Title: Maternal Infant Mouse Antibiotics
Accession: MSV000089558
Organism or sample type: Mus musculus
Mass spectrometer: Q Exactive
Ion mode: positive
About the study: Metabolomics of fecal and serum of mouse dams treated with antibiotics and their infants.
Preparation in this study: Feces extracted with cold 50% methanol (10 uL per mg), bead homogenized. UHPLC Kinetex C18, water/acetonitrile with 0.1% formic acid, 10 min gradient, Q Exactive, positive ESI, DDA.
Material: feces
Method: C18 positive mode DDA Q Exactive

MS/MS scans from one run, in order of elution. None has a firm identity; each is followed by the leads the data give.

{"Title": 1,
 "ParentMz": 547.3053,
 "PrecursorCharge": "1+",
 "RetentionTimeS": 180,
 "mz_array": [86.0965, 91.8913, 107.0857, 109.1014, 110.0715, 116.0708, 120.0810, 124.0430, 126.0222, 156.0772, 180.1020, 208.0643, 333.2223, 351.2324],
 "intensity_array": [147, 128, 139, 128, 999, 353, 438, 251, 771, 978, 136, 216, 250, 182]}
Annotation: Ion formula probably C26H47N2O8S+.
Fragment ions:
  86.0965 = C5H12N+
  107.0857 = C8H11+
  109.1014 = C8H13+
  116.0708 = C5H10NO2+
  120.0810 = C8H10N+
  124.0430 = C3H10NO2S+
  126.0222 = C2H8NO3S+
  180.1020 = C10H14NO2+
  208.0643 = C7H14NO4S+
  333.2223 = C24H29O+
Candidates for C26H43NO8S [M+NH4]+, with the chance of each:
  CC(C=CC(=O)NCCS(=O)(=O)O)C1CCC2C3C(O)C(O)C4CC(O)CCC4(C)C3CC(O)C12C, p=0.14
  something else, p=0.86

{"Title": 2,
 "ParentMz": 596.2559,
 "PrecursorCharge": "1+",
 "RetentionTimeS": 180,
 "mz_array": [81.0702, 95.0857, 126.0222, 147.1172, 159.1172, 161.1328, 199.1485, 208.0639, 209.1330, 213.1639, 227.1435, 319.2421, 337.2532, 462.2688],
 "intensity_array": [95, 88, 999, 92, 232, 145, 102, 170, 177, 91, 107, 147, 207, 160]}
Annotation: [M+H]+ of C26H45NO10S2; a weak lead is 3-Sulfocholyltaurine, CC(CCC(=O)NCCS(=O)(=O)O)C1CCC2C3C(O)CC4CC(OS(=O)(=O)O)CCC4(C)C3CC(O)C12C or something close to it. Class: Steroids and steroid derivatives.
Fragment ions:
  81.0702 = C6H9+
  95.0857 = C7H11+
  126.0222 = C2H8NO3S+
  147.1172 = C11H15+
  159.1172 = C12H15+
  161.1328 = C12H17+
  199.1485 = C15H19+
  208.0639 = C7H14NO4S+
  209.1330 = C16H17+
  213.1639 = C16H21+
  227.1435 = C16H19O+
  319.2421 = C24H31+
  337.2532 = C24H33O+
Candidates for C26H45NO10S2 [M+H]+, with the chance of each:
  CC(CCC(=O)NCCS(=O)(=O)O)C1CCC2C3C(OS(=O)(=O)O)CC4CC(O)CCC4(C)C3CC(O)C12C, p=0.10
  3-Sulfocholyltaurine, CC(CCC(=O)NCCS(=O)(=O)O)C1CCC2C3C(O)CC4CC(OS(=O)(=O)O)CCC4(C)C3CC(O)C12C, p=0.07
  something else, p=0.83

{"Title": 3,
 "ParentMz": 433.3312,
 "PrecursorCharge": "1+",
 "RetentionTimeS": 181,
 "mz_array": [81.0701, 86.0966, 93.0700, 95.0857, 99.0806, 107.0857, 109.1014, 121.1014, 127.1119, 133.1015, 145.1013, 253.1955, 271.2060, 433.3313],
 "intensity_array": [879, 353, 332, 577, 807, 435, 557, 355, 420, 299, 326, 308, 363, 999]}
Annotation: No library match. No confident formula. Small ions: 145.1013 C11H13+, 133.1015 C10H13+, 127.1119 C8H15O+, 121.1014 C9H13+, 109.1014 C8H13+, 107.0857 C8H11+, 99.0806 C6H11O+, 95.0857 C7H11+, 93.0700 C7H9+, 86.0966 C5H12N+, 81.0701 C6H9+. Commonly read as 86.0966 (leucine or isoleucine immonium), though other structures fit.

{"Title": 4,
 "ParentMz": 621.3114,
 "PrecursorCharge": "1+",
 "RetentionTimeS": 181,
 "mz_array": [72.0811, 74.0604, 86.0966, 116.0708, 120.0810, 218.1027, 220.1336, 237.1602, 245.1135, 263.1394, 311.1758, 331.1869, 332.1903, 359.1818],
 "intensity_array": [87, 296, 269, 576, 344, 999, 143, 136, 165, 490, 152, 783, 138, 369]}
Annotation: C30H45N4O10+; most likely C30H44N4O10 as [M+H]+. No structure assigned.
Fragment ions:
  72.0811 = C4H10N+
  74.0604 = C3H8NO+
  86.0966 = C5H12N+
  116.0708 = C5H10NO2+
  120.0810 = C8H10N+
  218.1027 = C9H16NO5+
  220.1336 = C13H18NO2+
  237.1602 = C13H21N2O2+
  245.1135 = C10H17N2O5+
  263.1394 = C14H19N2O3+
  311.1758 = C19H23N2O2+
  331.1869 = C15H27N2O6+
  359.1818 = C16H27N2O7+

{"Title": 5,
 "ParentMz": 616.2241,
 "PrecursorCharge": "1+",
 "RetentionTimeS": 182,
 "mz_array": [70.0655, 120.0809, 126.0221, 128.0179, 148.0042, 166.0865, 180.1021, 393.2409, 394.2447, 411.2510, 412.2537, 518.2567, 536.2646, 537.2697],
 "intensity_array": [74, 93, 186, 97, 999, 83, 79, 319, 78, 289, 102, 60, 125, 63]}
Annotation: C26H43NNaO10S2+; most likely C26H43NO10S2 as [M+Na]+. No structure assigned. Class: Steroids and steroid derivatives.
Fragment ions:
  70.0655 = C4H8N+
  120.0809 = C8H10N+
  126.0221 = C2H8NO3S+
  148.0042 = C2H7NNaO3S+
  166.0865 = C9H12NO2+
  180.1021 = C10H14NO2+
  411.2510 = C24H36NaO4+
  518.2567 = C26H41NNaO6S+ loss of H2O4S
  536.2646 = C26H43NNaO7S+ loss of SO3

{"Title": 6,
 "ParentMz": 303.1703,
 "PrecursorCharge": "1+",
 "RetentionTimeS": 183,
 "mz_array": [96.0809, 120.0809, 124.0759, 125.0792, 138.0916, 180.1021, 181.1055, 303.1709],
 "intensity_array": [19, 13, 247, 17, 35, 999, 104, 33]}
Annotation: Ion formula probably C17H23N2O3+.
Fragment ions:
  124.0759 = C7H10NO+ loss of C10H13NO2
  180.1021 = C10H14NO2+ loss of C7H9NO
  303.1709 = precursor

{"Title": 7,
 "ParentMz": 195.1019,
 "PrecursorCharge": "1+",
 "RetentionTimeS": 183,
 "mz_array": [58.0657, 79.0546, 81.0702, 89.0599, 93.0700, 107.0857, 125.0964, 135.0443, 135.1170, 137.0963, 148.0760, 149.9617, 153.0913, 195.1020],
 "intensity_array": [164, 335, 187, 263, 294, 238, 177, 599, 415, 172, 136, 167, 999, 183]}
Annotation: C11H15O3+; most likely C11H14O3 as [M+H]+. No structure assigned.
Fragment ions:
  79.0546 = C6H7+ loss of C5H8O3
  81.0702 = C6H9+ loss of C5H6O3
  93.0700 = C7H9+ loss of C4H6O3
  107.0857 = C8H11+ loss of C3H4O3
  125.0964 = C8H13O+ loss of C3H2O2
  135.0443 = C8H7O2+ loss of C3H8O
  137.0963 = C9H13O+ loss of C2H2O2
  153.0913 = C9H13O2+ loss of C2H2O
  195.1020 = precursor

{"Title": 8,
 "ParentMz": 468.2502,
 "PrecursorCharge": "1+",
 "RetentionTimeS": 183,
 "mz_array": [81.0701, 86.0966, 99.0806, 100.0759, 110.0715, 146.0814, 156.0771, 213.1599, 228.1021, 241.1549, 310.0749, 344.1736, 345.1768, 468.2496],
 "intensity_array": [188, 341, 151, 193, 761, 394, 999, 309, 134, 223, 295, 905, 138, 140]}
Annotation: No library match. Ranked ion formulas (unconfirmed): C26H34N3O5+, score 0.66. Top candidate: [M+H]+ of C26H33N3O5. If C26H34N3O5+: fragments: 241.1549 C12H21N2O3+, 228.1021 C14H14NO2+, 213.1599 C11H21N2O2+, 156.0771 C6H10N3O2+, 146.0814 C6H12NO3+, 110.0715 C5H8N3+, 100.0759 C5H10NO+, 99.0806 C6H11O+, 86.0966 C5H12N+, 81.0701 C6H9+.

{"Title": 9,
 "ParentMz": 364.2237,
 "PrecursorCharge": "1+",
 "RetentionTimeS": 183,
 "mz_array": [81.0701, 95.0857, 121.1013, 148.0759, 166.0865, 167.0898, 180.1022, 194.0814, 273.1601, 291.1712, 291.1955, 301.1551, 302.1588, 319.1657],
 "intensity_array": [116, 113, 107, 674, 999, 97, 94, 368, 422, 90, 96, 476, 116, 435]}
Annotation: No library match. Ranked ion formulas (unconfirmed): C19H30N3O4+, score 0.54. Top candidate: [M+H]+ of C19H29N3O4. If C19H30N3O4+: fragments: 319.1657 C17H23N2O4+, 301.1551 C17H21N2O3+, 291.1955 C18H27O3+, 291.1712 C16H23N2O3+, 273.1601 C16H21N2O2+, 194.0814 C10H12NO3+, 180.1022 C10H14NO2+, 166.0865 C9H12NO2+, 148.0759 C9H10NO+, 121.1013 C9H13+, 95.0857 C7H11+, 81.0701 C6H9+. Losses from the precursor: C2H7N to 319.1657, C3H9NO2 to 273.1601.

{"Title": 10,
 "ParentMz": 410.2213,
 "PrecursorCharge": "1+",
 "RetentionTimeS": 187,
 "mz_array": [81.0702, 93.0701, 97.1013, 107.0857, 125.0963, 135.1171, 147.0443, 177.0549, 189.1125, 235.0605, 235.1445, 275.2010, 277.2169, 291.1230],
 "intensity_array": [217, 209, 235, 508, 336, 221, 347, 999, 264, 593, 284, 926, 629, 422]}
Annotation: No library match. No confident formula. Small ions: 135.1171 C10H15+, 125.0963 C8H13O+, 107.0857 C8H11+, 97.1013 C7H13+, 93.0701 C7H9+, 81.0702 C6H9+.

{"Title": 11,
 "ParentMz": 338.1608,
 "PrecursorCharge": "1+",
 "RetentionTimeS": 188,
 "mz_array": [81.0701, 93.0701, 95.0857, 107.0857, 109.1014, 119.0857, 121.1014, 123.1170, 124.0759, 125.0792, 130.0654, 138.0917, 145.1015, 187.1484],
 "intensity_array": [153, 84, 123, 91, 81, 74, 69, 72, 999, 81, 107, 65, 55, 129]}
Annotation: Ion formula probably C17H24NO6+. This spectrum alone may not be enough to confirm it.
Fragment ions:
  81.0701 = C6H9+
  93.0701 = C7H9+
  95.0857 = C7H11+
  107.0857 = C8H11+
  109.1014 = C8H13+
  119.0857 = C9H11+
  121.1014 = C9H13+
  123.1170 = C9H15+
  124.0759 = C7H10NO+
  130.0654 = C9H8N+
  138.0917 = C8H12NO+
  145.1015 = C11H13+ loss of C6H11NO6
  187.1484 = C14H19+ loss of C3H5NO6

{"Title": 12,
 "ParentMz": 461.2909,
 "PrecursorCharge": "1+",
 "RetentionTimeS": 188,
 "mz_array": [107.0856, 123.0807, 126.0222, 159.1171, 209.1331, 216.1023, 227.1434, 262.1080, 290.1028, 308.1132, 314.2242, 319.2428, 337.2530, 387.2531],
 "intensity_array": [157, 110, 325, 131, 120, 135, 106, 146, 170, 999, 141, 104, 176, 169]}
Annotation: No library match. No confident formula. Small ions: 159.1171 C12H15+, 123.0807 C8H11O+, 107.0856 C8H11+.

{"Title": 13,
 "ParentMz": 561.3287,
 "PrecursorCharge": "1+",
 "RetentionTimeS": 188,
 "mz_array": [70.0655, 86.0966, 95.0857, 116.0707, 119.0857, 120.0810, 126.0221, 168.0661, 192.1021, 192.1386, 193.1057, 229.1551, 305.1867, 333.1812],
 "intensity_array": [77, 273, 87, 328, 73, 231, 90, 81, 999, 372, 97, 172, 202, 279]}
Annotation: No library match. Ranked ion formulas (unconfirmed): C29H45N4O7+, score 0.34. Small ions: 168.0661 C8H10NO3+, 120.0810 C8H10N+, 119.0857 C9H11+, 116.0707 C5H10NO2+, 95.0857 C7H11+, 86.0966 C5H12N+, 70.0655 C4H8N+. Commonly read as 120.0810 (phenylalanine immonium), 86.0966 (leucine or isoleucine immonium), though other structures fit.

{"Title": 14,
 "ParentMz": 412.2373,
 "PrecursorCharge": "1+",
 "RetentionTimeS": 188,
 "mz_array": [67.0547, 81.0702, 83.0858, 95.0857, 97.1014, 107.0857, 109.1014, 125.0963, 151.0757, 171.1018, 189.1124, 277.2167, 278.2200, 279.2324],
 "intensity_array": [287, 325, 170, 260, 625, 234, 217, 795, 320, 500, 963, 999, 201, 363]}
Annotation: Ion formula probably C18H38NO7S+.
Fragment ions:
  67.0547 = C5H7+
  81.0702 = C6H9+
  83.0858 = C6H11+
  95.0857 = C7H11+
  97.1014 = C7H13+
  107.0857 = C8H11+
  109.1014 = C8H13+
  125.0963 = C8H13O+
  151.0757 = C9H11O2+
  171.1018 = C9H15O3+
  189.1124 = C9H17O4+

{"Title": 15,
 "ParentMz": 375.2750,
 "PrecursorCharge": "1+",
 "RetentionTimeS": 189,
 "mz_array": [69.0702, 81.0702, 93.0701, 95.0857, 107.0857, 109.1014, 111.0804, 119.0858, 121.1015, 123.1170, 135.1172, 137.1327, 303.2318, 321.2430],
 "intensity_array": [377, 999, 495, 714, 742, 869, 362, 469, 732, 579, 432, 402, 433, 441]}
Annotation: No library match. No confident formula. Losses from the precursor: 3 H2O to 321.2430. Small ions: 137.1327 C10H17+, 135.1172 C10H15+, 123.1170 C9H15+, 121.1015 C9H13+, 119.0858 C9H11+, 111.0804 C7H11O+, 109.1014 C8H13+, 107.0857 C8H11+, 95.0857 C7H11+, 93.0701 C7H9+, 81.0702 C6H9+, 69.0702 C5H9+.
